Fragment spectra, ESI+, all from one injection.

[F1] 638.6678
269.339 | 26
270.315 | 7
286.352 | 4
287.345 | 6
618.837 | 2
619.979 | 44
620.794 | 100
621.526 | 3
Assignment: Reads as inorganic or metal-containing ion. This scan alone may not settle the call. Retention 67.1 min.

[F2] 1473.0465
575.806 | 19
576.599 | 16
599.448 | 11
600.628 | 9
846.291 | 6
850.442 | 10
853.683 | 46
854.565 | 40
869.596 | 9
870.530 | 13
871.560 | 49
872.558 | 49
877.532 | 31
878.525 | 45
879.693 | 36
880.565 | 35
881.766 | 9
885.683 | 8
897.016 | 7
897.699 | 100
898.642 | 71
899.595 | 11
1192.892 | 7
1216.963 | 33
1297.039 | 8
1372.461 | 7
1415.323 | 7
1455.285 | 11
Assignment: Ion formula probably C81H152NO17P2+. Some main peaks are unassigned, so the spectrum may be mixed. Retention 67.1 min.

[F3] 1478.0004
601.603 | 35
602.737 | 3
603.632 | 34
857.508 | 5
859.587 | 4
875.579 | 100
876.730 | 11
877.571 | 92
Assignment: Ion formula probably C81H148NaO17P2+. This scan alone may not settle the call. Some main peaks are unassigned, so the spectrum may be mixed. Retention 67.2 min.

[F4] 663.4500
95.085 | 2
97.101 | 3
266.284 | 20
267.287 | 5
268.300 | 2
284.294 | 2
294.315 | 15
295.319 | 5
296.331 | 3
368.388 | 5
383.140 | 2
396.420 | 5
397.424 | 2
439.203 | 20 C26H32O4P+
495.265 | 100 C30H40O4P+
551.327 | 45 C34H48O4P+
607.390 | 8 C38H56O4P+ loss of C4H8
644.670 | 9
645.672 | 9
Assignment: Tentatively Tris(2,4-di-tert-butylphenyl)phosphate, CC(C)(C)c1ccc(OP(=O)(Oc2ccc(C(C)(C)C)cc2C(C)(C)C)Oc2ccc(C(C)(C)C)cc2C(C)(C)C)c(C(C)(C)C)c1 or a related isomer (C42H63O4P, [M+H]+). This scan alone may not settle the call. Retention 67.2 min.
Chance of each structure for C42H63O4P [M+H]+: Tris(2,4-di-tert-butylphenyl)phosphate, CC(C)(C)c1ccc(OP(=O)(Oc2ccc(C(C)(C)C)cc2C(C)(C)C)Oc2ccc(C(C)(C)C)cc2C(C)(C)C)c(C(C)(C)C)c1: 40% | tris(2,6-ditert-butylphenyl) phosphate, CC(C)(C)c1cccc(C(C)(C)C)c1OP(=O)(Oc1c(C(C)(C)C)cccc1C(C)(C)C)Oc1c(C(C)(C)C)cccc1C(C)(C)C: 3% | tris(2,5-ditert-butylphenyl) phosphate, CC(C)(C)c1ccc(C(C)(C)C)c(OP(=O)(Oc2cc(C(C)(C)C)ccc2C(C)(C)C)Oc2cc(C(C)(C)C)ccc2C(C)(C)C)c1: 3% | not listed: 54%

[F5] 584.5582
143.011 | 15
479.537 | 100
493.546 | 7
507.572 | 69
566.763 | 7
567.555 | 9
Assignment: Ion formula probably C36H74NO4+. Retention 67.2 min.

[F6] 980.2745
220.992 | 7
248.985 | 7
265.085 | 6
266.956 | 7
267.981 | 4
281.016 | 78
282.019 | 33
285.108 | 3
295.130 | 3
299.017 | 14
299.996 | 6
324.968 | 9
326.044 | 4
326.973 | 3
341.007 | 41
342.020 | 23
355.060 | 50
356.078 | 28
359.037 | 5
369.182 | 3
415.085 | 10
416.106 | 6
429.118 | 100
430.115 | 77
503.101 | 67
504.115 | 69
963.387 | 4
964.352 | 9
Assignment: Reads as siloxane background ion. This scan alone may not settle the call. Retention 67.4 min.

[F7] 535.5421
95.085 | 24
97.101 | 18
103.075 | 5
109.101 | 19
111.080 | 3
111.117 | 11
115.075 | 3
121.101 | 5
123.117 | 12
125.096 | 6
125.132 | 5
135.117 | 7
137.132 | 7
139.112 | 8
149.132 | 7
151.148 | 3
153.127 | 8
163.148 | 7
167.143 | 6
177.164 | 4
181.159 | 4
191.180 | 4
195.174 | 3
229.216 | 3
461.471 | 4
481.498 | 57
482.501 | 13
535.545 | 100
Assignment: Reads as inorganic or metal-containing ion. This scan alone may not settle the call. Retention 67.4 min.

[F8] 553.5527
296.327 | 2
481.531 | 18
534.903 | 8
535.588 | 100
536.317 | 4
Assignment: Reads as inorganic or metal-containing ion. This scan alone may not settle the call. Retention 67.5 min.

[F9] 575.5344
93.069 | 13 C7H9+
95.085 | 43 C7H11+
97.101 | 21 C7H13+
104.930 | 3
105.070 | 3 C8H9+
107.085 | 13 C8H11+
109.101 | 30 C8H13+
111.117 | 12 C8H15+
121.101 | 33 C9H13+
123.117 | 15 C9H15+
125.131 | 3
135.117 | 29 C10H15+
137.132 | 9 C10H17+
149.132 | 10 C11H17+
151.148 | 4 C11H19+
163.147 | 4 C12H19+
205.193 | 3
205.955 | 3
219.211 | 4 C16H27+
237.220 | 4 C16H29O+
247.241 | 4 C18H31+
265.250 | 3 C16H34NaO+
336.224 | 3
392.444 | 2
446.769 | 2
575.538 | 100 C36H72NaO3+ precursor
Assignment: Ion formula probably C36H72NaO3+. Another ion of the same compound would help confirm this. Retention 67.5 min.

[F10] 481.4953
95.085 | 36 C7H11+
97.064 | 17 C6H9O+
97.101 | 41 C7H13+
103.075 | 58 C5H11O2+
107.085 | 18 C8H11+
109.101 | 26 C8H13+
111.116 | 20 C8H15+
117.091 | 26 C6H13O2+
121.101 | 31 C9H13+
123.117 | 16 C9H15+
125.096 | 33 C8H13O+
135.117 | 42 C10H15+
139.112 | 43 C9H15O+
149.132 | 38 C11H17+
153.127 | 30 C10H17O+
163.148 | 33 C12H19+
167.143 | 23 C11H19O+
173.153 | 16 C10H21O2+
177.163 | 20 C13H21+
181.159 | 16 C12H21O+
187.169 | 16 C11H23O2+
201.185 | 20 C12H25O2+
215.200 | 18 C13H27O2+
229.216 | 21 C14H29O2+
243.231 | 18 C15H31O2+
257.247 | 17 C16H33O2+
271.263 | 18 C17H35O2+
481.497 | 100 C32H65O2+ precursor
Assignment: Ion formula probably C32H65O2+. Retention 67.5 min.

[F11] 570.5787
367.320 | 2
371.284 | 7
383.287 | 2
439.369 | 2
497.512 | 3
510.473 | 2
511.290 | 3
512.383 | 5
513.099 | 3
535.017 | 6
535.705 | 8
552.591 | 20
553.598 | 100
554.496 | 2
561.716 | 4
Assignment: Ion formula probably C36H76NO3+. This scan alone may not settle the call. Some main peaks are unassigned, so the spectrum may be mixed. Retention 67.5 min.

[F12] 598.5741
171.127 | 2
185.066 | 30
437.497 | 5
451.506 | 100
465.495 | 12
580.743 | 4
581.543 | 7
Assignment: Ion formula probably C37H76NO4+. Retention 67.6 min.

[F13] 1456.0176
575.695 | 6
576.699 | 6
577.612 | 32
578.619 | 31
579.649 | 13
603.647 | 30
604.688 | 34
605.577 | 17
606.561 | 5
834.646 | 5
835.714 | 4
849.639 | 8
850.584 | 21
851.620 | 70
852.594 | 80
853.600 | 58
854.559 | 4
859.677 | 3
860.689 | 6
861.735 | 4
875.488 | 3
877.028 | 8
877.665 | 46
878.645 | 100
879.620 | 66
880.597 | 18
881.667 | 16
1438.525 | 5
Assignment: Ion formula probably C81H149O17P2+. Another ion of the same compound would help confirm this. Some main peaks are unassigned, so the spectrum may be mixed. Retention 67.6 min.

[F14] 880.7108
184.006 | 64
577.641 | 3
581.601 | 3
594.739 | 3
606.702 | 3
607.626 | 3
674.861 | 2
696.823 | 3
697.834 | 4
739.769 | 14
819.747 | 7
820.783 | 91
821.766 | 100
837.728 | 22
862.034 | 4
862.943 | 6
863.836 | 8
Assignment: Ion formula probably C50H100NNaO7P+. Another ion of the same compound would help confirm this. Some main peaks are unassigned, so the spectrum may be mixed. Retention 67.7 min.

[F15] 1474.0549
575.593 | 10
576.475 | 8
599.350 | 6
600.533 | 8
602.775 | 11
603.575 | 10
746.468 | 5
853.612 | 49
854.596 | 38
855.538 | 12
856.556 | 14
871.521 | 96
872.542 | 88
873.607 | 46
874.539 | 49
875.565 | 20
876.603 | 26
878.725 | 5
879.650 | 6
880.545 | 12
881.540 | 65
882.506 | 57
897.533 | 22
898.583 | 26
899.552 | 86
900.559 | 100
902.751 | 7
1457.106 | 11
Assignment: Ion formula probably C81H152NO17P2+. The selected precursor is its M+1 isotope peak. Retention 67.7 min.

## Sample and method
Organism or sample type: Homo sapiens
Acquired on: LTQ Orbitrap Velos
Preparation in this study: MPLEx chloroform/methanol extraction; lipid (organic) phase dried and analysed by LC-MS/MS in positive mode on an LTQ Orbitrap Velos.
Treatment: MERS-CoV delta35 mutant infection
Method: lipidomics, positive mode
Time: 3 hours
Material: Calu-3 2B4 cells
Title: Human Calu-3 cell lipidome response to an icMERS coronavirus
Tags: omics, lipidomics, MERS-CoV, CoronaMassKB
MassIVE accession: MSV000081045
